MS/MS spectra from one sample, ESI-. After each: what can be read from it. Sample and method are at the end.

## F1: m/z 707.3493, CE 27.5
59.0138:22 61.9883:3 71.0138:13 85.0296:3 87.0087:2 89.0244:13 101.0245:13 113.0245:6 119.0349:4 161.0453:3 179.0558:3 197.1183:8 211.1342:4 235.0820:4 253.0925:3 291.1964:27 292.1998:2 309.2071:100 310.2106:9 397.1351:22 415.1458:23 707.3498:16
Ion formula probably C33H55O16-. Confidence 0.68.
Peak formulas, by exact mass: 59.0138 = C2H3O2-; 71.0138 = C3H3O2-; 89.0244 = C3H5O3-; 101.0245 = C4H5O3-; 113.0245 = C5H5O3-; 197.1183 = C11H17O3-; 291.1964 = C18H27O3-; 309.2071 = C18H29O4-; 397.1351 = C15H25O12-; 415.1458 = C15H27O13-; 707.3498 = precursor

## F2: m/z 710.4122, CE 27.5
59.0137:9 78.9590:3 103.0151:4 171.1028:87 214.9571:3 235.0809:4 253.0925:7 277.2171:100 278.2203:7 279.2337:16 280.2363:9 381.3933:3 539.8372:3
By mass alone: 171.1028 C9H15O3-, 59.0137 C2H3O2-.

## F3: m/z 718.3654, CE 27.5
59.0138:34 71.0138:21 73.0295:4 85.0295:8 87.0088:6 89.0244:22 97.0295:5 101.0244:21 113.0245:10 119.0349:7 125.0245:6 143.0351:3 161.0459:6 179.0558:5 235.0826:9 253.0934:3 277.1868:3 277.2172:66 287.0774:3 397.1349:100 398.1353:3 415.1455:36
Ranked ion formulas (unconfirmed): C34H56NO15- (score 0.87, explains 95%). If C34H56NO15-: main product ions: 415.1455 C15H27O13-, 397.1349 C15H25O12-, 277.2172 C18H29O2-, 235.0826 C9H15O7-, 179.0558 C6H11O6-, 161.0459 C6H9O5-, 125.0245 C6H5O3-, 119.0349 C4H7O4-, 113.0245 C5H5O3-, 101.0244 C4H5O3-, 97.0295 C5H5O2-, 89.0244 C3H5O3-, 87.0088 C3H3O3-, 85.0295 C4H5O2-, 73.0295 C3H5O2-, 71.0138 C3H3O2-, 59.0138 C2H3O2-.

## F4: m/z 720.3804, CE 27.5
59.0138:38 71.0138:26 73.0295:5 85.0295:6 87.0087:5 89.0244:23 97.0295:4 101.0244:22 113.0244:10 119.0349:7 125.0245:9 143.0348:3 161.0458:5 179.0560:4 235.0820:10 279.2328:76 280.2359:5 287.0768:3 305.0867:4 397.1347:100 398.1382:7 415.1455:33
By mass alone: 125.0245 C6H5O3-, 113.0244 C5H5O3-, 101.0244 C4H5O3-, 89.0244 C3H5O3-, 85.0295 C4H5O2-, 71.0138 C3H3O2-, 59.0138 C2H3O2-. Often a marker: 89.0244 (lactate); isomers are possible.

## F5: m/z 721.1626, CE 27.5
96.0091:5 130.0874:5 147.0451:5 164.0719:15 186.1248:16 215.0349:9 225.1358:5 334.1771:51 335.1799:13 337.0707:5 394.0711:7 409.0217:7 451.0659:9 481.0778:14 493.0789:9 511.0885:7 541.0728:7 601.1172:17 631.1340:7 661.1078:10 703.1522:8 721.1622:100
Losses from the precursor: H2O to 703.1522. By mass alone: 130.0874 C6H12NO2-, 96.0091 C4H2NO2-. Ranked ion formulas (unconfirmed): C33H29N4O15- (score 0.21, explains 100%).

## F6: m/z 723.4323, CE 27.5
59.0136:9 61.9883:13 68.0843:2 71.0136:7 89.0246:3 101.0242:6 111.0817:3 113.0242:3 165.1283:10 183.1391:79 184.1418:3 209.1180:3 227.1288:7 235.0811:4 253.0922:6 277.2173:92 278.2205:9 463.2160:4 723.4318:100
Ion formula probably C39H63O12-. Confidence 0.50.
Peak formulas, by exact mass: 59.0136 = C2H3O2-; 71.0136 = C3H3O2-; 101.0242 = C4H5O3-; 165.1283 = C11H17O-; 183.1391 = C11H19O2-; 227.1288 = C12H19O4-; 277.2173 = C18H29O2-; 723.4318 = precursor

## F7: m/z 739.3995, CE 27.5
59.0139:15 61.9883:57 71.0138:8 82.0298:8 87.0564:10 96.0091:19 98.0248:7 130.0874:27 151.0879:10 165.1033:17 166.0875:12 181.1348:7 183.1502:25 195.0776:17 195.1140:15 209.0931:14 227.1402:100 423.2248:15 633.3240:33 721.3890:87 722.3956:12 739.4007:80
Losses from the precursor: H2O to 721.3890. By mass alone: 165.1033 C9H13N2O-, 151.0879 C8H11N2O-, 130.0874 C6H12NO2-, 98.0248 C4H4NO2-, 96.0091 C4H2NO2-, 87.0564 C3H7N2O-, 82.0298 C4H4NO-, 71.0138 C3H3O2-, 59.0139 C2H3O2-. Ranked ion formulas (unconfirmed): C32H59N4O15- (score 0.08, explains 100%).

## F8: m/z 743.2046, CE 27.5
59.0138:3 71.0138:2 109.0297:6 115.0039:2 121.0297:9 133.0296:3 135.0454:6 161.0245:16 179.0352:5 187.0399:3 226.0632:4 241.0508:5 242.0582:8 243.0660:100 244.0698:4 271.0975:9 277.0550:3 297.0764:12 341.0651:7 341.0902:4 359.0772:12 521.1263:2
C32H39O20-; most likely C32H40O20 as [M-H]-. No structure assigned. Class: Stilbenes. Confidence 0.85.
Peak formulas, by exact mass: 109.0297 = C6H5O2-; 121.0297 = C7H5O2-; 135.0454 = C8H7O2-; 161.0245 = C9H5O3-; 179.0352 = C9H7O4-; 241.0508 = C14H9O4-; 243.0660 = C14H11O4-; 271.0975 = C16H15O4-; 297.0764 = C17H13O5-; 359.0772 = C18H15O8-

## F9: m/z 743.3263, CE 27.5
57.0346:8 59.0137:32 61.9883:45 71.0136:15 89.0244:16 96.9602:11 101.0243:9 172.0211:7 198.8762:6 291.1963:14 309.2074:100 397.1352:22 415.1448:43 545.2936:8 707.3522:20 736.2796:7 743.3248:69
Ion formula probably C33H56ClO16-. Confidence 0.51.
Peak formulas, by exact mass: 57.0346 = C3H5O-; 59.0137 = C2H3O2-; 71.0136 = C3H3O2-; 89.0244 = C3H5O3-; 101.0243 = C4H5O3-; 291.1963 = C18H27O3-; 309.2074 = C18H29O4-; 397.1352 = C15H25O12-; 415.1448 = C15H27O13-; 707.3522 = C33H55O16- loss of HCl; 743.3248 = precursor

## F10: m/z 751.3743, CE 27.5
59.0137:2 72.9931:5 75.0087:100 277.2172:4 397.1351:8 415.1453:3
Ranked ion formulas (unconfirmed): C35H59O17- (score 0.54, explains 100%). If C35H59O17-: fragments: 397.1351 C15H25O12-, 75.0087 C2H3O3-, 72.9931 C2HO3-.

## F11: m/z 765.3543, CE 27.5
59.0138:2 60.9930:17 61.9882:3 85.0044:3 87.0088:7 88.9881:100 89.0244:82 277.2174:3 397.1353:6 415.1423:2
By mass alone: 89.0244 C3H5O3-, 87.0088 C3H3O3-. Often a marker: 89.0244 (lactate); isomers are possible.

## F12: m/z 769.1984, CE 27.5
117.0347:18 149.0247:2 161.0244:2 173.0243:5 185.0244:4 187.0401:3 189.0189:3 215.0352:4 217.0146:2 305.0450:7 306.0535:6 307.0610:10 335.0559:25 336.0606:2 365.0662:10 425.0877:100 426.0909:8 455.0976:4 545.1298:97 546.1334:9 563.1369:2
[M-H]- of C37H38O18; a weak lead is COc1cc(C=CC(=O)OC2C(c3c(O)c(C4OC(CO)C(O)C(O)C4O)c(O)c4c(=O)cc(-c5ccc(O)cc5)oc34)OCC(O)C2O)cc(OC)c1O or something close to it. Class: Flavonoids. Confidence 0.52.
Candidates for C37H38O18 [M-H]-, with the chance of each: COc1cc(C=CC(=O)OC2C(c3c(O)c(C4OC(CO)C(O)C(O)C4O)c(O)c4c(=O)cc(-c5ccc(O)cc5)oc34)OCC(O)C2O)cc(OC)c1O, p=0.06; COc1cc(C=CC(=O)OC2C(c3c(O)c(C4OCC(O)C(O)C4O)c(O)c4c(=O)cc(-c5ccc(O)cc5)oc34)OC(CO)C(O)C2O)cc(OC)c1O, p=0.05; other, p=0.89
Peak formulas, by exact mass: 117.0347 = C8H5O-; 307.0610 = C18H11O5-; 335.0559 = C19H11O6-; 365.0662 = C20H13O7-; 425.0877 = C22H17O9-; 545.1298 = C26H25O13-

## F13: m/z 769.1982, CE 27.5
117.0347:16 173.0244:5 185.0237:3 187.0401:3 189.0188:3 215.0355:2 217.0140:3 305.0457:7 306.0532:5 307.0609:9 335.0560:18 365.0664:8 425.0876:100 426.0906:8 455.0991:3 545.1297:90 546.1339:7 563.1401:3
[M-H]- of C37H38O18; a weak lead is COc1cc(C=CC(=O)OC2C(c3c(O)c(C4OC(CO)C(O)C(O)C4O)c(O)c4c(=O)cc(-c5ccc(O)cc5)oc34)OCC(O)C2O)cc(OC)c1O or something close to it. Class: Flavonoids. Confidence 0.53.
Candidates for C37H38O18 [M-H]-, with the chance of each: COc1cc(C=CC(=O)OC2C(c3c(O)c(C4OC(CO)C(O)C(O)C4O)c(O)c4c(=O)cc(-c5ccc(O)cc5)oc34)OCC(O)C2O)cc(OC)c1O, p=0.06; COc1cc(C=CC(=O)OC2C(c3c(O)c(C4OCC(O)C(O)C4O)c(O)c4c(=O)cc(-c5ccc(O)cc5)oc34)OC(CO)C(O)C2O)cc(OC)c1O, p=0.05; other, p=0.89
Peak formulas, by exact mass: 117.0347 = C8H5O-; 307.0609 = C18H11O5-; 335.0560 = C19H11O6-; 365.0664 = C20H13O7-; 425.0876 = C22H17O9-; 545.1297 = C26H25O13-

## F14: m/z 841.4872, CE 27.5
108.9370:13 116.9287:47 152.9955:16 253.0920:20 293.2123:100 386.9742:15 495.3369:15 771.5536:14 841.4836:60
Ion formula probably C44H74O13P-.

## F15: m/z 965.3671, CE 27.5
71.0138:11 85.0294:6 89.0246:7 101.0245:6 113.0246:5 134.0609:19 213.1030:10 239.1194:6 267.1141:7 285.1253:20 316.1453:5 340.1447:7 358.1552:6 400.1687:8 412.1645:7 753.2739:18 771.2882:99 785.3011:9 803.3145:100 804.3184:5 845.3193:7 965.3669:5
Losses from the precursor: C6H10O5 to 803.3145. By mass alone: 134.0609 C8H8NO-, 101.0245 C4H5O3-, 89.0246 C3H5O3-, 85.0294 C4H5O2-, 71.0138 C3H3O2-.

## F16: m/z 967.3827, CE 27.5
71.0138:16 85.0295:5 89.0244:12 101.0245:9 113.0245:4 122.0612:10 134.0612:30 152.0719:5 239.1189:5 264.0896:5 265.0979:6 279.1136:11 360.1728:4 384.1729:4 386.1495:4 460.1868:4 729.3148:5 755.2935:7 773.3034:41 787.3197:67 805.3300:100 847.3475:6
C47H59N4O18-; most likely C47H60N4O18 as [M-H]-. No structure assigned. Confidence 0.87.
Peak formulas, by exact mass: 71.0138 = C3H3O2-; 85.0295 = C4H5O2-; 89.0244 = C3H5O3-; 101.0245 = C4H5O3-; 122.0612 = C7H8NO-; 134.0612 = C8H8NO-; 152.0719 = C8H10NO2-; 239.1189 = C15H15N2O-; 265.0979 = C16H13N2O2-; 279.1136 = C17H15N2O2-; 360.1728 = C22H22N3O2-

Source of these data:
Source given for the study: Pinellia ternata
Acquired on: Q Exactive
Data set: Reference metabolome of Pinellia ternata, several tissues, redundant spectra removed
